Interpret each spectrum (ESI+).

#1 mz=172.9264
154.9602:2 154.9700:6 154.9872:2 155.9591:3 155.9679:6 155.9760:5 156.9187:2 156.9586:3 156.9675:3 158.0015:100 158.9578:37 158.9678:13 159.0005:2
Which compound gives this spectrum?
Likely inorganic or metal-containing ion. Elutes at 55 s.

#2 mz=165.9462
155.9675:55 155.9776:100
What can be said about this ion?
Likely inorganic or metal-containing ion. This scan alone may not settle the call. Elutes at 380 s.

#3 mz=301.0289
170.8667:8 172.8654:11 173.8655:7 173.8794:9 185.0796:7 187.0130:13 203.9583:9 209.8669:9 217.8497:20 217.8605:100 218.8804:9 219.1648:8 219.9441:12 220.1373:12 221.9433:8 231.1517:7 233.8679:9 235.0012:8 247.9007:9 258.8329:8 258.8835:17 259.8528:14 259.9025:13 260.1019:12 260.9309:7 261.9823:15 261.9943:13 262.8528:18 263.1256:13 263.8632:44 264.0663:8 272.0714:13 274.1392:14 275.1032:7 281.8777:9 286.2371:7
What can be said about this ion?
Likely inorganic or metal-containing ion. Elutes at 282 s.

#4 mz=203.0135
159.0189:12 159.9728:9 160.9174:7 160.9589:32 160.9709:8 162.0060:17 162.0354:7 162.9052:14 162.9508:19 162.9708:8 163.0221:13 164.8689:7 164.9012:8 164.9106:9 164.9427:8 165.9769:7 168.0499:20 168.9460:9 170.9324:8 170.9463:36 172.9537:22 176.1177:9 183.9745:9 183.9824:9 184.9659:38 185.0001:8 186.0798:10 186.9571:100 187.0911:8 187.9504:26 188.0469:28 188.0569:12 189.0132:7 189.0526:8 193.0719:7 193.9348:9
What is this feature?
Likely inorganic or metal-containing ion. Elutes at 34 s.

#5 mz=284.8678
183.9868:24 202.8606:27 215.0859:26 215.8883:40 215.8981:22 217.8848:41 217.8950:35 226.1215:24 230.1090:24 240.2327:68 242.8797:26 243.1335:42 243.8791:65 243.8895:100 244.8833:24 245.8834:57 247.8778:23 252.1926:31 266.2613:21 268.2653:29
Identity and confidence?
Likely inorganic or metal-containing ion. Elutes at 494 s.

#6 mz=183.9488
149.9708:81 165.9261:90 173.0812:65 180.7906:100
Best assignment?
Likely inorganic or metal-containing ion. Elutes at 289 s.

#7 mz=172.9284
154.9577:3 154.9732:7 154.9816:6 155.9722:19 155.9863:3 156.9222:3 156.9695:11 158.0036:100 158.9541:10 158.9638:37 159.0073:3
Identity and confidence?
Likely inorganic or metal-containing ion. Elutes at 51 s.

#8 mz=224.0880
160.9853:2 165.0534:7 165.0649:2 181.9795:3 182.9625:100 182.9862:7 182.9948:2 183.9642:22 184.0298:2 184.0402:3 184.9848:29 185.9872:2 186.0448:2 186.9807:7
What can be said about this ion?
Likely inorganic or metal-containing ion. Elutes at 482 s.

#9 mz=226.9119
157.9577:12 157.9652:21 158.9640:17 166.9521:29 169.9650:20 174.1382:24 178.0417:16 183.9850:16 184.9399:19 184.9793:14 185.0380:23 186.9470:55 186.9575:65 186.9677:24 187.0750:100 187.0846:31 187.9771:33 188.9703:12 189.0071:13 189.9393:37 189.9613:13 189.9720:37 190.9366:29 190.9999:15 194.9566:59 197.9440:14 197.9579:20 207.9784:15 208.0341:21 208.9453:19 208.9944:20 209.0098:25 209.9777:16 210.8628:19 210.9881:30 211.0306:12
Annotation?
Likely inorganic or metal-containing ion. Elutes at 31 s.

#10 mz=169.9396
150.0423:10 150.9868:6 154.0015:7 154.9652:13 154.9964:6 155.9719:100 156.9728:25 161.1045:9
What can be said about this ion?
Likely inorganic or metal-containing ion. Elutes at 249 s.

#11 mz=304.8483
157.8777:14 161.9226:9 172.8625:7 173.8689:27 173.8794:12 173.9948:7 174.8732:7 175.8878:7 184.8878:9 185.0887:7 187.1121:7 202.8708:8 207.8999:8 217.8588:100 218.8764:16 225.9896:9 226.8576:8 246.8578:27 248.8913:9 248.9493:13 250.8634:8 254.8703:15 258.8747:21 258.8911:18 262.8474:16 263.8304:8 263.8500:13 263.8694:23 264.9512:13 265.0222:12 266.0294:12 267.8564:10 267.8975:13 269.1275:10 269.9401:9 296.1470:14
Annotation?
Likely inorganic or metal-containing ion. Elutes at 32 s.

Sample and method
Source: Zostera marina
Study design: Eelgrass (Zostera marina) leaf surface and whole tissue metabolites were compared across extraction methods by LC-MS/MS to understand chemical defence against epiphytic yeasts. Surface extracts were obtained by C18 adsorption or isopropanol dipping, and whole leaf extracts by methanol extraction before and after surface removal.
Material: leaf
Method: UPLC-QTOF DDA MS/MS, 1 uL injection
Extract: whole leaf, methanol ASE
Project: Zostera 171106 CDWpeak 150-1200mz
